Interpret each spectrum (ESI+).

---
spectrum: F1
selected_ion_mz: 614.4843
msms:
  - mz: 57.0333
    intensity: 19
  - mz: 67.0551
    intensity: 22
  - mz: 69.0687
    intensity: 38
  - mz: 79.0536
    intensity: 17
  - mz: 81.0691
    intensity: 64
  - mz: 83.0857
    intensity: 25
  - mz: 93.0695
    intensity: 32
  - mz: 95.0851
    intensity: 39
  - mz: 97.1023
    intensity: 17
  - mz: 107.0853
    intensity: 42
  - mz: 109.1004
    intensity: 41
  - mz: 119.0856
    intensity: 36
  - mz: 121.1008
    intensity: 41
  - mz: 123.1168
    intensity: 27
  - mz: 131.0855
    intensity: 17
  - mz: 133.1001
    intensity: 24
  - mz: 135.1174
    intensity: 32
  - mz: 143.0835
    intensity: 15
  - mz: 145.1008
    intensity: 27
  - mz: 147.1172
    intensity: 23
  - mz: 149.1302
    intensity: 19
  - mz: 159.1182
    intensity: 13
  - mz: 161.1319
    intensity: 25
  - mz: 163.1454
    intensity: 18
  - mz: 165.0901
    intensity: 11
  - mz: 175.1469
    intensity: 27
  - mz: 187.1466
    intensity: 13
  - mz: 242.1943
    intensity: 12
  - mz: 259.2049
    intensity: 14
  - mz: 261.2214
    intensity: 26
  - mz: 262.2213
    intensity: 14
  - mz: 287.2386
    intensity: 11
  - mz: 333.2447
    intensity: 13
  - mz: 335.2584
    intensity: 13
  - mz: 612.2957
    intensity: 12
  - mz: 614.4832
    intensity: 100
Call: Tentative composition C39H65O5+. Eluted at 1486 s.

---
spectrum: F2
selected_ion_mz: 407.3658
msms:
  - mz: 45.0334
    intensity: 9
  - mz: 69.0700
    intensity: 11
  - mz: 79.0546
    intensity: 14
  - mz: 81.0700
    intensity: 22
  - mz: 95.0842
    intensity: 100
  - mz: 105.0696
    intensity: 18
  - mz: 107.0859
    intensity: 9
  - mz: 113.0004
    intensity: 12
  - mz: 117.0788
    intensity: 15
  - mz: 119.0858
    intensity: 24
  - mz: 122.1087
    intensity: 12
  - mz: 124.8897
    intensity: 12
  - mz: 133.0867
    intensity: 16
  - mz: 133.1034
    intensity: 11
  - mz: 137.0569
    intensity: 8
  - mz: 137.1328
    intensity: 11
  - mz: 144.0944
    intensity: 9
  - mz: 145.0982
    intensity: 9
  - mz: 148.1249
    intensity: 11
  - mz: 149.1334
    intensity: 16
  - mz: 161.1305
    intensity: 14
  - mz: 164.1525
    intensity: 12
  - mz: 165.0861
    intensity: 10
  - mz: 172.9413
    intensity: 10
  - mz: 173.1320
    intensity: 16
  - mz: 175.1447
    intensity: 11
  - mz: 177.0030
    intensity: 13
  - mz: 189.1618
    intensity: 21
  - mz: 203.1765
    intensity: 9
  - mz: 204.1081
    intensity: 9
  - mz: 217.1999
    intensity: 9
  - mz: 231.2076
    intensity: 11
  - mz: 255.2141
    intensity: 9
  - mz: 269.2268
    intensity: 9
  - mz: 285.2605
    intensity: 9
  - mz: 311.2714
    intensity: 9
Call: Tentative composition C30H47+. Eluted at 1301 s.

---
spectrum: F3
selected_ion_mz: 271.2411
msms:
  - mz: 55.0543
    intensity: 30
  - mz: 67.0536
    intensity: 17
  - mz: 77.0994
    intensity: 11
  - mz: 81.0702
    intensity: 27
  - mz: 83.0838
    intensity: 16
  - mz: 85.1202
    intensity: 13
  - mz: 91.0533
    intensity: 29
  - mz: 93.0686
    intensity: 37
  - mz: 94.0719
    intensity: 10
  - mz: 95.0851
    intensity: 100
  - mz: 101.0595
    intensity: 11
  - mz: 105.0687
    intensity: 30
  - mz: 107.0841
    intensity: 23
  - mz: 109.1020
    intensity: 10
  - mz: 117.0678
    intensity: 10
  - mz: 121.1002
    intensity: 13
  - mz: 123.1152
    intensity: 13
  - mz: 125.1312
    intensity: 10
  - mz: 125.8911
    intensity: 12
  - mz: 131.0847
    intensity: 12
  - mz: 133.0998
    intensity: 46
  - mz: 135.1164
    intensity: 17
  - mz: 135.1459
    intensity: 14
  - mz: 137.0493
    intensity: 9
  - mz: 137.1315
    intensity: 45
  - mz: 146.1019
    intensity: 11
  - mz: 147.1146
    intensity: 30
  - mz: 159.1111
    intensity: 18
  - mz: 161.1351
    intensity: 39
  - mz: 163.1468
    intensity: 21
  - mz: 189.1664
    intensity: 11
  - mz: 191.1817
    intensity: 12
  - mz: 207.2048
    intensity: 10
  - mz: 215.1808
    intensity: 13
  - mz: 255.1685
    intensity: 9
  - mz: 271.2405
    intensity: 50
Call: The ion is C20H31+. Eluted at 1499 s.

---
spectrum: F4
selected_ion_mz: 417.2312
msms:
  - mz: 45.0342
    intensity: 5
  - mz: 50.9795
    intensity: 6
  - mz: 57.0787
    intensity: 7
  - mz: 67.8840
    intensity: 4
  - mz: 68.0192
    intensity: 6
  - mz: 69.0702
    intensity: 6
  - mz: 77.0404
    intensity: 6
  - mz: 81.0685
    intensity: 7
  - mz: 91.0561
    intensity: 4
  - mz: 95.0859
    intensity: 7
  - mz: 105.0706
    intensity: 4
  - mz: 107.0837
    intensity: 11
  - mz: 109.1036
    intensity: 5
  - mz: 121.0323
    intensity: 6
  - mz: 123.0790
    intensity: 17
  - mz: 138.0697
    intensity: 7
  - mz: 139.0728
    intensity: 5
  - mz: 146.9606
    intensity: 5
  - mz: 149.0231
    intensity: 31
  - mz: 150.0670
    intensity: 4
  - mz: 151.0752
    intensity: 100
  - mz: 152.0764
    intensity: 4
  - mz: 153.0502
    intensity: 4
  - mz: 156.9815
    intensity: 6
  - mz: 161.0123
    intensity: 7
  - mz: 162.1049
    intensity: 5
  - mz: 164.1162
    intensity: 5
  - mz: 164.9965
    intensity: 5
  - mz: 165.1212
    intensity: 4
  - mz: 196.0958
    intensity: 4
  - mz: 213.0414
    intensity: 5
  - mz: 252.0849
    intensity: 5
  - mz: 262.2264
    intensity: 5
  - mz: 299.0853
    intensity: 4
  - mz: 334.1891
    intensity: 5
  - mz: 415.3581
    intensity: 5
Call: Fragments with one fitting formula: 95.0859 C7H11+, 69.0702 C5H9+. Formula: undetermined. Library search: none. Eluted at 1498 s.

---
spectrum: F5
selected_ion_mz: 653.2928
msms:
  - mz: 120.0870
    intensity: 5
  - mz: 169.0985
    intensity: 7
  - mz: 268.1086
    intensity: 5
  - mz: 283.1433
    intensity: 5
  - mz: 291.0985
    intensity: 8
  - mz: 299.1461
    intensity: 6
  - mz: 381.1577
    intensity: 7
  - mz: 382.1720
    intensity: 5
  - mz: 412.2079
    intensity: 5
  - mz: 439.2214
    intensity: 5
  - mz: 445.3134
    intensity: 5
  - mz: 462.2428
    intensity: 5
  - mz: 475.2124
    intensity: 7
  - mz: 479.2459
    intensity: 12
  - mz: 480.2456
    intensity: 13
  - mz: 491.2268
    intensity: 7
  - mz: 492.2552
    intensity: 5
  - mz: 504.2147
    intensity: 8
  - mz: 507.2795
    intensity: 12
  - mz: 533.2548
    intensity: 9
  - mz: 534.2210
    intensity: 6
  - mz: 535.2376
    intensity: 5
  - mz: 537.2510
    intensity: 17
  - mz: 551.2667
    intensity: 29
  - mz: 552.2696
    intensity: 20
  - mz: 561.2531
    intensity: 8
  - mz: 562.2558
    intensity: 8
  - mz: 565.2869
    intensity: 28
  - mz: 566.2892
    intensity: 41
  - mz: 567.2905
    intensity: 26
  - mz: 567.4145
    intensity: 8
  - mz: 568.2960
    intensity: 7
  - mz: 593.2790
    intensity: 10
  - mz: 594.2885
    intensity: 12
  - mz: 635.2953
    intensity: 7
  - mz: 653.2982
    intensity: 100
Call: Tentative composition C37H41N4O7+. This scan alone may not settle the call. Estimated probability 0.70. Eluted at 1611 s.
Peak formulas, by exact mass: 653.2982: C37H41N4O7+ precursor; 566.2892: C36H40NO5+ loss of CHN3O2; 534.2210: C29H32N3O7+; 491.2268: C27H31N4O5+; 479.2459: C35H31N2+; 462.2428: C32H32NO2+; 439.2214: C25H31N2O5+; 412.2079: C19H30N3O7+; 381.1577: C25H21N2O2+; 299.1461: C13H21N3O5+•; 291.0985: C17H13N3O2+•; 283.1433: C17H19N2O2+

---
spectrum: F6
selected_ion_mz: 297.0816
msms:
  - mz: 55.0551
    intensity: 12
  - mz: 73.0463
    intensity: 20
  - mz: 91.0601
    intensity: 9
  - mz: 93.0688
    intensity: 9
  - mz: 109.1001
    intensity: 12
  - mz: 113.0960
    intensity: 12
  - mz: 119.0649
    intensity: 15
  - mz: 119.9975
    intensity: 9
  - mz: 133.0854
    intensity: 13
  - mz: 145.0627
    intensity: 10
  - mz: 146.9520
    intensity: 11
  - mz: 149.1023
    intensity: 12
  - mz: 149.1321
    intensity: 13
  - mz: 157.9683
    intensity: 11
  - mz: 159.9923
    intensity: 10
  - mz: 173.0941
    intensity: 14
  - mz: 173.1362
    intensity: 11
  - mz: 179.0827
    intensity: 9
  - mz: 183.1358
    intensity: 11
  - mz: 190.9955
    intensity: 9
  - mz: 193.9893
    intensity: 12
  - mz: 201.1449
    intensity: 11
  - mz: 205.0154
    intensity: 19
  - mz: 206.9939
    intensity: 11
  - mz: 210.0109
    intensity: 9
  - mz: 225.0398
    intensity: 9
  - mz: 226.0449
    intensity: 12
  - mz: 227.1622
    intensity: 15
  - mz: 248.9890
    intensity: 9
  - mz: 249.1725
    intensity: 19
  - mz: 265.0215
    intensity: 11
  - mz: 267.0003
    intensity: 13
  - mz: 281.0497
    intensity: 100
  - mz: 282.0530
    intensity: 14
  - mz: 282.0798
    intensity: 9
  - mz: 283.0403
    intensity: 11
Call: Likely siloxane background ion. This scan alone may not settle the call. Estimated probability 0.77. Eluted at 1396 s.

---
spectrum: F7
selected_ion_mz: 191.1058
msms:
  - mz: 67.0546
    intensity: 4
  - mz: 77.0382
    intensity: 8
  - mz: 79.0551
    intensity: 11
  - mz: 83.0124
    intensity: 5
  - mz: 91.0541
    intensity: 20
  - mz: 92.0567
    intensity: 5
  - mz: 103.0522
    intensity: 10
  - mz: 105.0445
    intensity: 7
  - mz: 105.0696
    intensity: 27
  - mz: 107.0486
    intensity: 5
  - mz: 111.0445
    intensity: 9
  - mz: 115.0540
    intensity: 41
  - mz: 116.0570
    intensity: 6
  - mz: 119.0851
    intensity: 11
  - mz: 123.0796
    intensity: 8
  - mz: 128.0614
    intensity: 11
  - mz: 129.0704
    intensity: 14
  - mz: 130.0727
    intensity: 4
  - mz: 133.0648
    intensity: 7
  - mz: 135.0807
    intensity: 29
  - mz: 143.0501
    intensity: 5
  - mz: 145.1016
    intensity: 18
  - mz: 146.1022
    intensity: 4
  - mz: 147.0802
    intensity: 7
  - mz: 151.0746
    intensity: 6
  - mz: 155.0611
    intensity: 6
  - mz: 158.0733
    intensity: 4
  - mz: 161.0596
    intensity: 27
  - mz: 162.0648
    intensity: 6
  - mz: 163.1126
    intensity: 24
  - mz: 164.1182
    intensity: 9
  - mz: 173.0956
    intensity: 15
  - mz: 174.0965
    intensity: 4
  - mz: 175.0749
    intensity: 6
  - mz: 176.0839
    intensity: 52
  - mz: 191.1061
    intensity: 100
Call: The ion is C12H15O2+. Estimated probability 0.99. Eluted at 1593 s.
Peak formulas, by exact mass: 191.1061: C12H15O2+ precursor; 175.0749: C11H11O2+ loss of CH4; 173.0956: C12H13O+ loss of H2O; 161.0596: C10H9O2+ loss of C2H6; 151.0746: C9H11O2+ loss of C3H4; 147.0802: C10H11O+ loss of C2H4O; 145.1016: C11H13+ loss of CH2O2; 135.0807: C9H11O+ loss of C3H4O; 133.0648: C9H9O+ loss of C3H6O; 129.0704: C10H9+ loss of C2H6O2; 128.0614: C10H8+•; 123.0796: C8H11O+ loss of C4H4O; 119.0851: C9H11+ loss of C3H4O2; 115.0540: C9H7+ loss of C3H8O2; 111.0445: C6H7O2+ loss of C6H8; 107.0486: C7H7O+ loss of C5H8O; 105.0696: C8H9+ loss of C4H6O2; 91.0541: C7H7+; 83.0124: C4H3O2+; 77.0382: C6H5+; 67.0546: C5H7+

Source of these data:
Mass spectrometer: Bruker Daltonics maXis series
Preparation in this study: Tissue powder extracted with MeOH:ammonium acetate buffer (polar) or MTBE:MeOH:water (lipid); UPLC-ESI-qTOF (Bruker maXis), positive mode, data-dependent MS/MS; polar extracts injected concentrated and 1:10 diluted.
Sample metadata: run type: pooled QC; method: concentrated injection, positive mode
Data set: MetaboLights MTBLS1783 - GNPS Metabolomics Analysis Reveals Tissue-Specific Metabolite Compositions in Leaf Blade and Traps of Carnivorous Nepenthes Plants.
Tags: GNPS Metabolomics MetaboLights
